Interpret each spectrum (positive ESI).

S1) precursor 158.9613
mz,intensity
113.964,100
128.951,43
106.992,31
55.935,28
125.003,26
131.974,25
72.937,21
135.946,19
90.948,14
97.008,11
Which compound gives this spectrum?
Reads as inorganic or metal-containing ion. Elutes at 2.0 min.

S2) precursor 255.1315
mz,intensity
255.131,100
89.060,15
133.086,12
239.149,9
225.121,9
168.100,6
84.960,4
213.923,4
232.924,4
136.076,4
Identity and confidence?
Precursor loses CH2O to 225.121. C10H20N2NaO4+; most likely C10H20N2O4 as [M+Na]+. No structure assigned. Elutes at 1.9 min.

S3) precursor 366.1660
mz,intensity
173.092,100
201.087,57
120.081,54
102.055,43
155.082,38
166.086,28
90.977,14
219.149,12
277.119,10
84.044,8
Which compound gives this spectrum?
Tentatively Glu-Ala-Phe, CC(NC(=O)C(N)CCC(=O)O)C(=O)NC(Cc1ccccc1)C(=O)O or a related isomer (C17H23N3O6, [M+H]+). Elutes at 2.0 min.
Chance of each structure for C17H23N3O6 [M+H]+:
  Glu-Ala-Phe, CC(NC(=O)C(N)CCC(=O)O)C(=O)NC(Cc1ccccc1)C(=O)O 19%
  Ala-Glu-Phe, CC(N)C(=O)NC(CCC(=O)O)C(=O)NC(Cc1ccccc1)C(=O)O 9%
  other 72%

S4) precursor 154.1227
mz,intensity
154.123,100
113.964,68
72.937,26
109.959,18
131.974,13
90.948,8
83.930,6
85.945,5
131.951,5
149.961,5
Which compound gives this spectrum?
Reads as inorganic or metal-containing ion. Elutes at 1.9 min.

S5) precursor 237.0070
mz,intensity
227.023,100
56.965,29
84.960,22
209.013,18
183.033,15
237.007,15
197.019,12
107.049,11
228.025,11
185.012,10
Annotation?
Likely calcium adduct ion: CaC9H9O5+. Elutes at 1.9 min.

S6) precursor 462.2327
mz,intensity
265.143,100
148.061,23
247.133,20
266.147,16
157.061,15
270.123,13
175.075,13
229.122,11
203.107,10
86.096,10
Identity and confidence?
Best ion formula, uncertain: C21H36NO10+. Elutes at 1.9 min.

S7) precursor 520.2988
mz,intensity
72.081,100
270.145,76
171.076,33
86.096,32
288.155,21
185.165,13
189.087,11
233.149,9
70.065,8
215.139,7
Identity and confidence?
Tentatively Seryl-Threonyl-Valyl-Leucyl-Threonine, CC(C)CC(NC(=O)C(NC(=O)C(NC(=O)C(N)CO)C(C)O)C(C)C)C(=O)NC(C(=O)O)C(C)O or a related isomer (C22H41N5O9, [M+H]+). Elutes at 2.0 min.
Chance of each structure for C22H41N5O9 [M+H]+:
  Seryl-Threonyl-Valyl-Leucyl-Threonine, CC(C)CC(NC(=O)C(NC(=O)C(NC(=O)C(N)CO)C(C)O)C(C)C)C(=O)NC(C(=O)O)C(C)O 51%
  other 49%

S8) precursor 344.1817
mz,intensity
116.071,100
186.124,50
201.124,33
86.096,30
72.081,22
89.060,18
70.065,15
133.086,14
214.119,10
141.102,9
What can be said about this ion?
Tentatively Asp-Leu-Pro, CC(C)CC(NC(=O)C(N)CC(=O)O)C(=O)N1CCCC1C(=O)O or a related isomer (C15H25N3O6, [M+H]+). Elutes at 2.0 min.

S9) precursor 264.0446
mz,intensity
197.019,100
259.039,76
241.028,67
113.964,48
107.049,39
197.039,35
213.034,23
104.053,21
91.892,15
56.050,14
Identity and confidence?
Small ions: 107.049 C7H7O+, 56.050 C3H6N+. Formula: undetermined. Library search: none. Elutes at 1.9 min.

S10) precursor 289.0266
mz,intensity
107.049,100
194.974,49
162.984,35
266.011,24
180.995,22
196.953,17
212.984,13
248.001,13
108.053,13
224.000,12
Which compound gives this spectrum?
Small ions: 107.049 C7H7O+. Formula: undetermined. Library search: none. Elutes at 1.9 min.

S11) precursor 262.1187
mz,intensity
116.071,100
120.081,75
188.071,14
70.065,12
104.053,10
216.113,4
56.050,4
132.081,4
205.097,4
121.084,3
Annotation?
Likely Glycyl-tryptophan, NCC(=O)NC(Cc1c[nH]c2ccccc12)C(=O)O or a close isomer (C13H15N3O3, [M+H]+). Class: Carboxylic acids and derivatives. Elutes at 2.0 min.
Chance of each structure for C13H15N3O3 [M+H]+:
  Glycyl-tryptophan, NCC(=O)NC(Cc1c[nH]c2ccccc12)C(=O)O 71%
  other 29%

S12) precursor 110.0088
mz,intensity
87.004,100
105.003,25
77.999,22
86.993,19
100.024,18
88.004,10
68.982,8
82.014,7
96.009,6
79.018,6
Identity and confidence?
Likely magnesium adduct ion: MgC3H4NO2+. Elutes at 1.9 min.

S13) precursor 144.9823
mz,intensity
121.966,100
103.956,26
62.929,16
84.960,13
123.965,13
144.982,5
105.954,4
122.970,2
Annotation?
Reads as inorganic or metal-containing ion. Elutes at 1.9 min.

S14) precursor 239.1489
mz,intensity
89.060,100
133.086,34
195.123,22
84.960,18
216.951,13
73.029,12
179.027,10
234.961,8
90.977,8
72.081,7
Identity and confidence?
Tentatively pentaethylene glycol, OCCOCCOCCOCCOCCO (C10H22O6, [M+H]+). Elutes at 1.9 min.
Chance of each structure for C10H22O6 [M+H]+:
  pentaethylene glycol, OCCOCCOCCOCCOCCO 54%
  other 46%

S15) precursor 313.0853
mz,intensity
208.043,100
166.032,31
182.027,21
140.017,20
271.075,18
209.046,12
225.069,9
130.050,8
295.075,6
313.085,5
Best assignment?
Precursor loses C2H2O to 271.075. [M+H]+ of C13H16N2O5S, probably Acetaminophen mercapturate, CC(=O)Nc1ccc(O)c(SCC(NC(C)=O)C(=O)O)c1. Class: Carboxylic acids and derivatives. Elutes at 2.0 min.
Chance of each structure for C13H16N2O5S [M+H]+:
  Acetaminophen mercapturate, CC(=O)Nc1ccc(O)c(SCC(NC(C)=O)C(=O)O)c1 75%
  other 25%

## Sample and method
Organism: Homo sapiens
Mass spectrometer: Q Exactive
Study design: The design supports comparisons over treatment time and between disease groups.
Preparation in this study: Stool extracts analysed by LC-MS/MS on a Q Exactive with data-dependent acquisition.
Clinical group: Crohn's disease
Time: week 1
Material: feces
Study: Untargeted Metabolomics Samples UCSD
Keywords: untargeted metabolomics, LCMS
